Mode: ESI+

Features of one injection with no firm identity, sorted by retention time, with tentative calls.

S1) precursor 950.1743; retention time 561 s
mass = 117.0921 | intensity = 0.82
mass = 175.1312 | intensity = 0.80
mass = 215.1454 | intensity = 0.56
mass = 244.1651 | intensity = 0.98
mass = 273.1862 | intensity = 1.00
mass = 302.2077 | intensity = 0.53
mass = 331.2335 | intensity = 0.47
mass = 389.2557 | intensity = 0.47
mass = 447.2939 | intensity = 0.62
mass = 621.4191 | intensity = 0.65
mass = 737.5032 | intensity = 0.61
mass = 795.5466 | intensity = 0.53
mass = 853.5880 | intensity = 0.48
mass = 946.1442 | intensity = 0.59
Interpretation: Unassigned.

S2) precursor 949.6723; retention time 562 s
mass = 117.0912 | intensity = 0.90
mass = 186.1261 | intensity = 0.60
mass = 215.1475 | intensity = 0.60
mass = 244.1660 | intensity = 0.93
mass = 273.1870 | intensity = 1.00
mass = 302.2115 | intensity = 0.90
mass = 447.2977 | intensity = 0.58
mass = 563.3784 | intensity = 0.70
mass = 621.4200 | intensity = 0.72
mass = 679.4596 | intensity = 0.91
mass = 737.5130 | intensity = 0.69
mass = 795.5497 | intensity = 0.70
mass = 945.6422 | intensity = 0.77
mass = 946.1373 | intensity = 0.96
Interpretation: By mass alone: 117.0912 C6H13O2+.

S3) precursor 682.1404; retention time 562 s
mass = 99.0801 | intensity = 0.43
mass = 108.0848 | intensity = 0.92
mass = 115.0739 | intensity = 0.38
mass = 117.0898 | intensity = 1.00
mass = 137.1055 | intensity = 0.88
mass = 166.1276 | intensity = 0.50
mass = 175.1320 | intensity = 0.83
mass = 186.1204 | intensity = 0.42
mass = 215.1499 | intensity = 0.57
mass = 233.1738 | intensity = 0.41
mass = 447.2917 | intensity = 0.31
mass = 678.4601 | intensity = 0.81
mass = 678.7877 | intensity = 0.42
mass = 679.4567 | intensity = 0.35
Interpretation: By mass alone: 99.0801 C6H11O+.

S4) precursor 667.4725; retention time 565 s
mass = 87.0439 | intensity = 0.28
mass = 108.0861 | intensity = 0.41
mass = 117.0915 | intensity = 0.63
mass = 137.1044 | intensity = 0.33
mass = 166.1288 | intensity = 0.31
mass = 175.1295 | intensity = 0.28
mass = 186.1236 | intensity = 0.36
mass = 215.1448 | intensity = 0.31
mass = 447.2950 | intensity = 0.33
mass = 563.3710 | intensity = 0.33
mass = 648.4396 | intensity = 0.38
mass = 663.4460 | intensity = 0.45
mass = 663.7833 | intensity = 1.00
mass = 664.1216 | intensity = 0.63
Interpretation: By mass alone: 117.0915 C6H13O2+, 87.0439 C4H7O2+.

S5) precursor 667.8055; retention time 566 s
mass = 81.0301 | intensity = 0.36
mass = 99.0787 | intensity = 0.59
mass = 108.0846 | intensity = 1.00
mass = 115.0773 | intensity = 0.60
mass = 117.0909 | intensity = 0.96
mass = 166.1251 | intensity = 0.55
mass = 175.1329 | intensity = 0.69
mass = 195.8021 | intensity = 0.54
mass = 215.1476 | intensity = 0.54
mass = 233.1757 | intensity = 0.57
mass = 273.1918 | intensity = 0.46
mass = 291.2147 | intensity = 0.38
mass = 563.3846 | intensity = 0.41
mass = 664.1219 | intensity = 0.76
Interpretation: By mass alone: 117.0909 C6H13O2+.

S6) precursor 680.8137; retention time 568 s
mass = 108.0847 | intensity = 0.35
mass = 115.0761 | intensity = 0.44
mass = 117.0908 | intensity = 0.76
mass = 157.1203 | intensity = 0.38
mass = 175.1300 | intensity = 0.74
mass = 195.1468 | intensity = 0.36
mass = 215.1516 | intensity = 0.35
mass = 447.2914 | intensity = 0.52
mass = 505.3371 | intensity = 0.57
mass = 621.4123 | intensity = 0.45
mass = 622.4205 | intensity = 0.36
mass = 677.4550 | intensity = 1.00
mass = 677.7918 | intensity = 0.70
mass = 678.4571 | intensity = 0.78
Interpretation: By mass alone: 117.0908 C6H13O2+.

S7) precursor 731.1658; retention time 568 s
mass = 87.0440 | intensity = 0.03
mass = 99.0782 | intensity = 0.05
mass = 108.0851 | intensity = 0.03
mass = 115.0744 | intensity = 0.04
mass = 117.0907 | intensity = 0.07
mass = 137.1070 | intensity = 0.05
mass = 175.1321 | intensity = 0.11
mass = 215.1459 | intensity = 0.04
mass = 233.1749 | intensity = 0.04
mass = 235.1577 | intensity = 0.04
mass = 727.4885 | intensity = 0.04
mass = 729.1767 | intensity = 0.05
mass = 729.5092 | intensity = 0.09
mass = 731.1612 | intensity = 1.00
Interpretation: By mass alone: 137.1070 C8H13N2+, 117.0907 C6H13O2+, 87.0440 C4H7O2+.

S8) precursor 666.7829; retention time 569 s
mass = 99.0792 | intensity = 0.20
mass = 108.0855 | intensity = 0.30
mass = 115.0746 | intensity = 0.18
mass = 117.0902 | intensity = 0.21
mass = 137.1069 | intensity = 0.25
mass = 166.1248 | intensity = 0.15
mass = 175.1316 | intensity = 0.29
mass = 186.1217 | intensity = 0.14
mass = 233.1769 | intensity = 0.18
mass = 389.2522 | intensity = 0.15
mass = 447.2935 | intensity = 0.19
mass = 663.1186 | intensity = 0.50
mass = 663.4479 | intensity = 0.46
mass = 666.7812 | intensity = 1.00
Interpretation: By mass alone: 137.1069 C8H13N2+.

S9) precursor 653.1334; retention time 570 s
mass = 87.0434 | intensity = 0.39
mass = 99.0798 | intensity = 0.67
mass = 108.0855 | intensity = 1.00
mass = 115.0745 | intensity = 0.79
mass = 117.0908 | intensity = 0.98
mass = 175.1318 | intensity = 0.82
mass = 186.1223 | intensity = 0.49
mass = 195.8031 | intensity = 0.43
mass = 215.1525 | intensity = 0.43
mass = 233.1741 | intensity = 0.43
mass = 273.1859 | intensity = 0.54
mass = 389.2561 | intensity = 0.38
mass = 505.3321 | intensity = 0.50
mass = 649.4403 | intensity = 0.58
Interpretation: By mass alone: 117.0908 C6H13O2+, 87.0434 C4H7O2+.

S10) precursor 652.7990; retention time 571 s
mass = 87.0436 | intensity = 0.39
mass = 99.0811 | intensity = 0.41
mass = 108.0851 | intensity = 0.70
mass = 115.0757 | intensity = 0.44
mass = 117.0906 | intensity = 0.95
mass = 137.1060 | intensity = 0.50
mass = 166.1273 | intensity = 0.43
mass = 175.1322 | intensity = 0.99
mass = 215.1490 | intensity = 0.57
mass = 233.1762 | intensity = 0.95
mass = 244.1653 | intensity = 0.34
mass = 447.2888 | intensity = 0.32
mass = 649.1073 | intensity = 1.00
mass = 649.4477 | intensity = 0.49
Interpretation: By mass alone: 115.0757 C6H11O2+, 87.0436 C4H7O2+.

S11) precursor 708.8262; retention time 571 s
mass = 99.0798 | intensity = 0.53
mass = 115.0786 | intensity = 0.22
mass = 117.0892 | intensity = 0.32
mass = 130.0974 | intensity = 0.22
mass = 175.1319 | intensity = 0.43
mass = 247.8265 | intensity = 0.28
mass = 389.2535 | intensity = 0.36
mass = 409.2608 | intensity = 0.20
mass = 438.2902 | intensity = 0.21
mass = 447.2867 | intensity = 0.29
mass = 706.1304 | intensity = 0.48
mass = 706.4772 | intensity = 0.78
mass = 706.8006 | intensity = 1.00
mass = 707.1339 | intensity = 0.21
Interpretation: By mass alone: 130.0974 C5H12N3O+.

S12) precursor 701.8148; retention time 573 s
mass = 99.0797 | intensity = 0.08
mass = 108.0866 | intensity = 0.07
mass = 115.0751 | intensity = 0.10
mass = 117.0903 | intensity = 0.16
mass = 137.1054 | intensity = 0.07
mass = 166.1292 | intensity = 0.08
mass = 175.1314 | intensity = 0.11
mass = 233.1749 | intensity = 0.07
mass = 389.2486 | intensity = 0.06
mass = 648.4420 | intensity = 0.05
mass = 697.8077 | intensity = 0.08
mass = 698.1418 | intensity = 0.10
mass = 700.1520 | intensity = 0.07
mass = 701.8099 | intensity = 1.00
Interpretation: By mass alone: 115.0751 C6H11O2+.

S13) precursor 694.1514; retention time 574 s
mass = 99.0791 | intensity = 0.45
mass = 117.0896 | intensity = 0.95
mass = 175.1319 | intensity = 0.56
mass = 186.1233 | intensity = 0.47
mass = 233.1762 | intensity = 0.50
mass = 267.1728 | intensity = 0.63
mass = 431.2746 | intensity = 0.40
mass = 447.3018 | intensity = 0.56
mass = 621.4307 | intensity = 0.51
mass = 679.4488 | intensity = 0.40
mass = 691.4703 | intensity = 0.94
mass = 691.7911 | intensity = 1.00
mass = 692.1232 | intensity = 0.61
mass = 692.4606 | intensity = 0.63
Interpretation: No annotation.

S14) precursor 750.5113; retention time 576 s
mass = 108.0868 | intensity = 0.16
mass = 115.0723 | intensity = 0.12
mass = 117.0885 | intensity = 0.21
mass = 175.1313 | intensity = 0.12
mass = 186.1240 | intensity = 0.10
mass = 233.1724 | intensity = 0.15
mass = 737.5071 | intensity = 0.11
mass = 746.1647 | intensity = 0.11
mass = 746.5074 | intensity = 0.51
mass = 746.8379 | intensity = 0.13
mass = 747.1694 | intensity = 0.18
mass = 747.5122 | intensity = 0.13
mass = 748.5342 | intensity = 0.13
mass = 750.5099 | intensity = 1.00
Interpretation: Unassigned.

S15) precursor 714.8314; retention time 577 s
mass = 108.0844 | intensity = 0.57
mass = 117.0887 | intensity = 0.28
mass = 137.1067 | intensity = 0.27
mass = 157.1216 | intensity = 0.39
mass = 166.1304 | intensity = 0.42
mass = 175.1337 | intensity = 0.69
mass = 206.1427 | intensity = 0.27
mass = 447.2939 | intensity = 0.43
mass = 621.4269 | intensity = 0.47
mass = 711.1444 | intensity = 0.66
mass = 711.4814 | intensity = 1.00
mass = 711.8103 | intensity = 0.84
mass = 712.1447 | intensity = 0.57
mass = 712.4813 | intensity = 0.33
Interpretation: By mass alone: 137.1067 C8H13N2+.

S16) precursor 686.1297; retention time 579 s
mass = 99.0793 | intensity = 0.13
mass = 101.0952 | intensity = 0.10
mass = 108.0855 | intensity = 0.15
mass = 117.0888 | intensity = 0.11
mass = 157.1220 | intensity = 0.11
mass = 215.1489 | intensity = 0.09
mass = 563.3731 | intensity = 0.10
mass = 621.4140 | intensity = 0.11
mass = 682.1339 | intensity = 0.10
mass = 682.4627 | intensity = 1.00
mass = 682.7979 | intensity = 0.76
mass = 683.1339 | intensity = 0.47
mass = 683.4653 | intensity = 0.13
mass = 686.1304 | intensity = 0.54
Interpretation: By mass alone: 157.1220 C9H17O2+.

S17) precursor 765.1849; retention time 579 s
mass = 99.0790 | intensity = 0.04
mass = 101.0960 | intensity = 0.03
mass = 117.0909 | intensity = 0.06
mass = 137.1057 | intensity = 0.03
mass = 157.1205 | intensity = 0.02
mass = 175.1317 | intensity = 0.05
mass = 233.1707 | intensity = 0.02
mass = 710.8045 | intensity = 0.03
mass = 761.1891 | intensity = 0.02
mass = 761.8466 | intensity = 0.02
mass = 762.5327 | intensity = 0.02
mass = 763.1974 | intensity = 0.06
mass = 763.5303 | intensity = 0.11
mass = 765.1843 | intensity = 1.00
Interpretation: Ion formula probably C32H38NaO20+.

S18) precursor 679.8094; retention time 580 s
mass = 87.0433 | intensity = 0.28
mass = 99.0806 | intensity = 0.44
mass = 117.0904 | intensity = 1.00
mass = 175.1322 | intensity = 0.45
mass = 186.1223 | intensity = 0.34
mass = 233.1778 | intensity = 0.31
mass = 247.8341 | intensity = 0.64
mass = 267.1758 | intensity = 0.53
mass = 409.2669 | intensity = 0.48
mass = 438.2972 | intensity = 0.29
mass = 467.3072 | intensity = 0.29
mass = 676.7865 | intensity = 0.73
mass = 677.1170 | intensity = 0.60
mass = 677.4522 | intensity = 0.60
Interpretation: By mass alone: 99.0806 C6H11O+, 87.0433 C4H7O2+.

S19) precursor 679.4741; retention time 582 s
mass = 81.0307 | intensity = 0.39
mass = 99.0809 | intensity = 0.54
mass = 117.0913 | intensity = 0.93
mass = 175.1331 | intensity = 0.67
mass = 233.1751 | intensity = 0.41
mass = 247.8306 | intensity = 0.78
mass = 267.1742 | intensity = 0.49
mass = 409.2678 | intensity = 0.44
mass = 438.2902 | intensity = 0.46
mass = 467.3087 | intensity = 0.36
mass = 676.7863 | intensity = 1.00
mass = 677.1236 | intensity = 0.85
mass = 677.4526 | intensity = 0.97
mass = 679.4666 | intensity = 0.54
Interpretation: By mass alone: 117.0913 C6H13O2+, 99.0809 C6H11O+.

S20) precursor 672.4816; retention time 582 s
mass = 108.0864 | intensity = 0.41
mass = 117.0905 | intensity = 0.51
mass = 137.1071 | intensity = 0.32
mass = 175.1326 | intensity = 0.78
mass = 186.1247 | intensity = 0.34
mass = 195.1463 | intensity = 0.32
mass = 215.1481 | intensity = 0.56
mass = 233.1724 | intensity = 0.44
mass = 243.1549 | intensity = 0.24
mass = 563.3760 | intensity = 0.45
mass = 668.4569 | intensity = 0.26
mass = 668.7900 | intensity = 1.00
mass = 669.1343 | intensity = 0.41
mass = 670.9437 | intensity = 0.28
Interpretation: By mass alone: 137.1071 C8H13N2+.

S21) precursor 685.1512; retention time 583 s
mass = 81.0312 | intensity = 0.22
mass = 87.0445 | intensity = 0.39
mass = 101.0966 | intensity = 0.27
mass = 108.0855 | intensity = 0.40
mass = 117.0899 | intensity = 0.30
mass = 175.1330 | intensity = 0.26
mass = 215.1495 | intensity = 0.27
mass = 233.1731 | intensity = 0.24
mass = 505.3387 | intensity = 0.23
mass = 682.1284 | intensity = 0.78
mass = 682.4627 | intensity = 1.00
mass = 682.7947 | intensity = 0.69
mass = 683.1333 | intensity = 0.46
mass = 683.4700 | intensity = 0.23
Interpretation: By mass alone: 101.0966 C6H13O+, 87.0445 C4H7O2+.

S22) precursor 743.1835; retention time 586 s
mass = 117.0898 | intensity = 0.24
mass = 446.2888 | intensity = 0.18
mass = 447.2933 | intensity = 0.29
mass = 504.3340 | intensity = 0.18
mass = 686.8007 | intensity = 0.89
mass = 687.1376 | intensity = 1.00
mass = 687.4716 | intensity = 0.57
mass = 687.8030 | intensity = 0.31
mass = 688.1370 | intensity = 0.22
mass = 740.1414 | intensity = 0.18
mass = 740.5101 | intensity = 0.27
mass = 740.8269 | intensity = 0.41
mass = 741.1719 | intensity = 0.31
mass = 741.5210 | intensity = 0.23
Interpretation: Unassigned.

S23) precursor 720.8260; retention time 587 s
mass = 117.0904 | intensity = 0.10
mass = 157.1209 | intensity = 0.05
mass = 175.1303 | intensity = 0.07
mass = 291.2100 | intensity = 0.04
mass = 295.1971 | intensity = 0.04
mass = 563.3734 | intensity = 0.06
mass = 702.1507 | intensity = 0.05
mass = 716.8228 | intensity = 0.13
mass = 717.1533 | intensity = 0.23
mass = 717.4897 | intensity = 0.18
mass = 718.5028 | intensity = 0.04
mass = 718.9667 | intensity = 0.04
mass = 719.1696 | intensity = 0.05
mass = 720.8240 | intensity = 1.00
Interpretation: Not annotated.

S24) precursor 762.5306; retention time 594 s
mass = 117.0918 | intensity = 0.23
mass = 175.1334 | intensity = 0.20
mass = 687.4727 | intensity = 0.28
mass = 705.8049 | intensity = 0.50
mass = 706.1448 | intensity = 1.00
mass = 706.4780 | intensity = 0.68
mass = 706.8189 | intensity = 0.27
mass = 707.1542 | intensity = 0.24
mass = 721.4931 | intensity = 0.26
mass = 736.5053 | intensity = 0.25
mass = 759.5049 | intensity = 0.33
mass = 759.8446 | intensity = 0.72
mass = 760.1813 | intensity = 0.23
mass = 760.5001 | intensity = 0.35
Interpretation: Ion formula probably C40H77NO10P+. This scan alone may not settle the call. Much of the strong signal is not assigned to this ion.

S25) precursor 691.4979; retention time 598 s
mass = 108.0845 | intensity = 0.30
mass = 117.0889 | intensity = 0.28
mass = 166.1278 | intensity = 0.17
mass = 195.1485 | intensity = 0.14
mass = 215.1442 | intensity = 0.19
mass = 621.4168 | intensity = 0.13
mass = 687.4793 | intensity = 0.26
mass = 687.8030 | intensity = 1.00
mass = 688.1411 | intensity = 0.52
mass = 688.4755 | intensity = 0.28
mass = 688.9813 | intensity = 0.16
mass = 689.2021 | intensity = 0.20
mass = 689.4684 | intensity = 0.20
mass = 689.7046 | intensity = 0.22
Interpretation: No confident match or formula.

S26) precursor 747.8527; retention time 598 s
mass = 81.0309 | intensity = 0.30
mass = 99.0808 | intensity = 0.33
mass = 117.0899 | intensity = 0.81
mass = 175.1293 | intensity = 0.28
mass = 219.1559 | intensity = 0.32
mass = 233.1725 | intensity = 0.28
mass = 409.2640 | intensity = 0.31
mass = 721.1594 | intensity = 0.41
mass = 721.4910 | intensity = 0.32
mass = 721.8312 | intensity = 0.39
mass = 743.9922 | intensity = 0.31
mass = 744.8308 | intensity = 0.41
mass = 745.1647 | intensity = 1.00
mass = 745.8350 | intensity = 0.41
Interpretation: By mass alone: 99.0808 C6H11O+.

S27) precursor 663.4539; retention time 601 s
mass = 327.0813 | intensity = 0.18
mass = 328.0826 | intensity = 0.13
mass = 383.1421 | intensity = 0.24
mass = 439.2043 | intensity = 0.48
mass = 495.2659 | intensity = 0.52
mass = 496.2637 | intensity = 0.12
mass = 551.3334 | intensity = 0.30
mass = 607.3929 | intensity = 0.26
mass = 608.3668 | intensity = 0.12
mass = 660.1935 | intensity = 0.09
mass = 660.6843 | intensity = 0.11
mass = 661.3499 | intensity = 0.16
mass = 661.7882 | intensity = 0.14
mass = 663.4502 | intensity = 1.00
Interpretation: [M+H]+ of C42H63O4P; a weak lead is Tris(2,4-di-tert-butylphenyl)phosphate, CC(C)(C)c1ccc(OP(=O)(Oc2ccc(C(C)(C)C)cc2C(C)(C)C)Oc2ccc(C(C)(C)C)cc2C(C)(C)C)c(C(C)(C)C)c1 or something close to it.

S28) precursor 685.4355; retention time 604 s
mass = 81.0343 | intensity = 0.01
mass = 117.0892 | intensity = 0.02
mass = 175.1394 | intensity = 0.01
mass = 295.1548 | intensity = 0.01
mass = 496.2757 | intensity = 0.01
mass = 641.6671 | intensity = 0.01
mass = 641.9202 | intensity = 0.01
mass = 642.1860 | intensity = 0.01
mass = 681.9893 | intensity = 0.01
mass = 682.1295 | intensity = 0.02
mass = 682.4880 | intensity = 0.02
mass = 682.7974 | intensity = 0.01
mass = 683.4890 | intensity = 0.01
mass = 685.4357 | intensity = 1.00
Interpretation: Composition C42H63NaO4P+; not identified further. Another ion of the same compound would help confirm this.

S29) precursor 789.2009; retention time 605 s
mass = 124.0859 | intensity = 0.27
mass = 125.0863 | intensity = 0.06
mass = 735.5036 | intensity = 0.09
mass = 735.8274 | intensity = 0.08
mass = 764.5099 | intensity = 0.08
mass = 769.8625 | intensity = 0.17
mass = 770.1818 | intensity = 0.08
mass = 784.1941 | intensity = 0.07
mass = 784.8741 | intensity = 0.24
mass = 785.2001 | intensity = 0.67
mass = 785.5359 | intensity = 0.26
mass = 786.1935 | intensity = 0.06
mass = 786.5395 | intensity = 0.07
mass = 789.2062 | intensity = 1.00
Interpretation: By mass alone: 124.0859 C6H10N3+.

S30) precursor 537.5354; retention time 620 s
mass = 101.0584 | intensity = 0.06
mass = 117.9581 | intensity = 0.05
mass = 137.0873 | intensity = 0.04
mass = 203.0658 | intensity = 0.05
mass = 217.1072 | intensity = 0.05
mass = 271.0534 | intensity = 0.06
mass = 281.2959 | intensity = 0.29 | label = C18H37N2+
mass = 282.2795 | intensity = 1.00 | label = C18H36NO+
mass = 283.2766 | intensity = 0.18
mass = 283.3030 | intensity = 0.06
mass = 284.2905 | intensity = 0.05
mass = 299.3031 | intensity = 0.14
mass = 300.3022 | intensity = 0.09
mass = 537.5368 | intensity = 0.52 | label = C34H69N2O2+ (precursor)
Interpretation: Ion formula probably C34H69N2O2+. This scan alone may not settle the call.
Ranked candidates for C34H68N2O2 [M+H]+: N-[2-(hexadecanoylamino)ethyl]hexadecanamide, CCCCCCCCCCCCCCCC(=O)NCCNC(=O)CCCCCCCCCCCCCCC, p=0.28; 2-hexyl-N-[2-(2-hexyldecanoylamino)ethyl]decanamide, CCCCCCCCC(CCCCCC)C(=O)NCCNC(=O)C(CCCCCC)CCCCCCCC, p=0.07; other, p=0.65

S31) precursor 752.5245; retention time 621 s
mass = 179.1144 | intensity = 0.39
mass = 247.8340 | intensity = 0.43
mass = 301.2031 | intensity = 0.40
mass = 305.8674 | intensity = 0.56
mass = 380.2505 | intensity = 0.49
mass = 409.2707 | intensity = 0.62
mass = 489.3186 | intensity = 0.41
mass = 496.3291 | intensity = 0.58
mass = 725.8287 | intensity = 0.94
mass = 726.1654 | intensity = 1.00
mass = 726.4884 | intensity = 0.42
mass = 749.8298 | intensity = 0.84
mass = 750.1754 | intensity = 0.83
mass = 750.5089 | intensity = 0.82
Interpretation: Ion formula probably C42H75NO8P+. This scan alone may not settle the call.
